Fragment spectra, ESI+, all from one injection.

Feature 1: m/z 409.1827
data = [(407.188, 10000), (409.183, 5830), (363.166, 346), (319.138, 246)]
Ion formula probably C16H34KO9+. This ion alone may not settle the call. Much of the strong signal is not assigned to this ion. RT = 2.6 min

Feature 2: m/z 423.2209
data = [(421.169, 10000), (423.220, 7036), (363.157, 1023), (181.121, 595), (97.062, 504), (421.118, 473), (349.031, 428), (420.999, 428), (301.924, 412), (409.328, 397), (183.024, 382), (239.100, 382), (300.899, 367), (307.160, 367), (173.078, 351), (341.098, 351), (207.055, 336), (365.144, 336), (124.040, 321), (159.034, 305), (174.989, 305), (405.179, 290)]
Ion formula probably C26H32ClN2O+. A better scan would help confirm this. RT = 2.7 min

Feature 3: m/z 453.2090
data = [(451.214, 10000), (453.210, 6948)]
Ion formula probably C24H31F2O6+. A better scan would help confirm this. Much of the strong signal is not assigned to this ion. RT = 2.7 min

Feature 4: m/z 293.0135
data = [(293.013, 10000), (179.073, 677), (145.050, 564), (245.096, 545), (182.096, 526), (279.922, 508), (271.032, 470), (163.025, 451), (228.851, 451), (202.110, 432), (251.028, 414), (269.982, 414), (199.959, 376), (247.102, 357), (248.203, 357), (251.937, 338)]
The ion is C9H10N4NaO2S2+. This ion alone may not settle the call. RT = 2.7 min

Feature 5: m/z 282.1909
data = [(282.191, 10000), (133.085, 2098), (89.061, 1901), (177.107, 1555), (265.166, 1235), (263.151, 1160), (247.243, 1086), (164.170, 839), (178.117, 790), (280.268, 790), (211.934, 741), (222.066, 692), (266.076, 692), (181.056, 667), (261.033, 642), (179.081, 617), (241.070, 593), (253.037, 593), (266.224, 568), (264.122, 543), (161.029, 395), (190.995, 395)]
Ion formula probably C12H28NO6+. RT = 2.6 min

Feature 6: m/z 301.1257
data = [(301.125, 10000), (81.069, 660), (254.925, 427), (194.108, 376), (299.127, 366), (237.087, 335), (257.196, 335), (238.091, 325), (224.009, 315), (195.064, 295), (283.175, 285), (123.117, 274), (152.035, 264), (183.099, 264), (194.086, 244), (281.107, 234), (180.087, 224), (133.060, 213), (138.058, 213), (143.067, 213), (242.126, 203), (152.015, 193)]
Ion formula probably C12H22NaO7+. This ion alone may not settle the call. RT = 2.6 min

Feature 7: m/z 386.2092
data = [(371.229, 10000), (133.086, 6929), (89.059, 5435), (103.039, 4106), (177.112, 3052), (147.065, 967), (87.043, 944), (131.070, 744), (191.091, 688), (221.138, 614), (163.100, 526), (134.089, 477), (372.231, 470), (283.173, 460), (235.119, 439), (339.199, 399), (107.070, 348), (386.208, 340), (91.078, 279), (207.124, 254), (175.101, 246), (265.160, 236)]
Likely magnesium adduct ion: MgC13H34N2O9+. (p = 0.74). RT = 2.6 min

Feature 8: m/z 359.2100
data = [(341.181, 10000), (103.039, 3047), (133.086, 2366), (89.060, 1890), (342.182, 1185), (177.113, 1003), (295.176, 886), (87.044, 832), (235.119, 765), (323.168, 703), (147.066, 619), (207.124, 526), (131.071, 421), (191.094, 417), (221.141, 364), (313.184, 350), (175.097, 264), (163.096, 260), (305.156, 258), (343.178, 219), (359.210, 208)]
Likely magnesium adduct ion: MgC17H35O4S+. (p = 0.81). RT = 2.5 min

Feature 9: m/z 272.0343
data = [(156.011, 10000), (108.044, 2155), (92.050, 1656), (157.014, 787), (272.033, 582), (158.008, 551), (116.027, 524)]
Likely sulfamethizole, Cc1nnc(NS(=O)(=O)c2ccc(N)cc2)s1 (C9H10N4O2S2, [M+H]+). The selected precursor is its M+1 isotope peak. (p = 0.71). RT = 2.7 min

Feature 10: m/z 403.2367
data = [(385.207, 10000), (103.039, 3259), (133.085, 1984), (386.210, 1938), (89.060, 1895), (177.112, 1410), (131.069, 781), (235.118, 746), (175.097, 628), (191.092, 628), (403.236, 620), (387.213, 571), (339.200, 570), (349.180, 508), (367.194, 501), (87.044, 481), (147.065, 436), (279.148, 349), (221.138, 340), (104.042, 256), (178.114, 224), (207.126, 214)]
Likely magnesium adduct ion: MgC14H36N4O6Na+. (p = 0.73). RT = 2.6 min

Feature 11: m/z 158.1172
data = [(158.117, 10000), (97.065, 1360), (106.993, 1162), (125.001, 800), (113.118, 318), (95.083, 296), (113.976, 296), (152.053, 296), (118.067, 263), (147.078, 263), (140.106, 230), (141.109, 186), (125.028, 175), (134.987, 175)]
The ion is C8H16NO2+. A better scan would help confirm this. RT = 2.5 min

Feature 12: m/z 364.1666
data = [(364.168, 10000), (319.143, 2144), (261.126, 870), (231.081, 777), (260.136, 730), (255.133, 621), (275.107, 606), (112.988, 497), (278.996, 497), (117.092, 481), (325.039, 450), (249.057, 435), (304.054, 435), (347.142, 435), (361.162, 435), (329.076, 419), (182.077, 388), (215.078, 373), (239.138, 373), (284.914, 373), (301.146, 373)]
Ion formula probably C21H22N3O3+. A better scan would help confirm this. RT = 2.5 min

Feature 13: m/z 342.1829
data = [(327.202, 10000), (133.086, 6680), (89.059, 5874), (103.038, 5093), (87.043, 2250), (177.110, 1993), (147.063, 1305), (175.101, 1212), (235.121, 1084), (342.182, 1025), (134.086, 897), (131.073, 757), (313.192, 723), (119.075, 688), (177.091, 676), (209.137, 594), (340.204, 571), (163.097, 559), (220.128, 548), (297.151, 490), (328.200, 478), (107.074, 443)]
Likely magnesium adduct ion: MgC18H28N3S+. (p = 0.64). RT = 2.5 min

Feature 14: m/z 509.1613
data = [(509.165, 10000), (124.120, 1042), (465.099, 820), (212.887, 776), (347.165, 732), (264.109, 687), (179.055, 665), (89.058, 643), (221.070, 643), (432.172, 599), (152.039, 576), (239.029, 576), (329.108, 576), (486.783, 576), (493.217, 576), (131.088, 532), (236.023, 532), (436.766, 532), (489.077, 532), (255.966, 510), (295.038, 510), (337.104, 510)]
Ion formula probably C22H30NaO12+. A better scan would help confirm this. RT = 2.4 min

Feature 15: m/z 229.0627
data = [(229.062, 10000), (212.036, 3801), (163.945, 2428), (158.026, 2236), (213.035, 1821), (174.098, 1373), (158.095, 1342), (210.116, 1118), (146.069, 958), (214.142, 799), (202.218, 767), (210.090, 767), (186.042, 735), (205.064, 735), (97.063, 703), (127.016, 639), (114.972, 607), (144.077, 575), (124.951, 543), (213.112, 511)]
Ion formula probably C9H13N2O3S+. This spectrum alone may not be enough to confirm it. RT = 2.4 min

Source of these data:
Species: Homo sapiens
Acquired on: maXis
Preparation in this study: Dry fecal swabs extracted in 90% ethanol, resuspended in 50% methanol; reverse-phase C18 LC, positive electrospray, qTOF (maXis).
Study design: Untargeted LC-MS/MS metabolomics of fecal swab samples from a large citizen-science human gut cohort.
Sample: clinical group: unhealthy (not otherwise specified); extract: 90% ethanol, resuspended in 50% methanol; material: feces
Study: AmericanGut3K dataset
